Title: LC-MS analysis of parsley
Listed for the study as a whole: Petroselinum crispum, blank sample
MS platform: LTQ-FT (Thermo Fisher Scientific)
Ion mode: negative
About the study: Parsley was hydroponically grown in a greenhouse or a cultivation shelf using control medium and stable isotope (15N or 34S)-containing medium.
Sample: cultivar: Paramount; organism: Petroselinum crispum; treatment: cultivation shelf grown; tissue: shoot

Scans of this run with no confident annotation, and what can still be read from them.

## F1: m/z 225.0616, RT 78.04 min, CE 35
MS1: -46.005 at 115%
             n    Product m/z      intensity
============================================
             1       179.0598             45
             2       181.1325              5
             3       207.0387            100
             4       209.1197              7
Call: Tentative composition C7H13O8-. Some main peaks are unassigned, so the spectrum may be mixed.

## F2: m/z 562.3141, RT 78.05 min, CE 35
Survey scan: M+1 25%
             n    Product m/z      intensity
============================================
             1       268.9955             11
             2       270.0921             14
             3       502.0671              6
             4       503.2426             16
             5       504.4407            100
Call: Tentative composition C27H49NO9P-. This scan alone may not settle the call. Some main peaks are unassigned, so the spectrum may be mixed.

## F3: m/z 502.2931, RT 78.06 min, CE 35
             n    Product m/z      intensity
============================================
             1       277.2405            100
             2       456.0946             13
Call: Tentative composition C25H45NO7P-. This ion alone may not settle the call. (p = 0.62) The spectrum may be mixed.
Peak formulas, by exact mass: 277.2405 C18H31NO-•
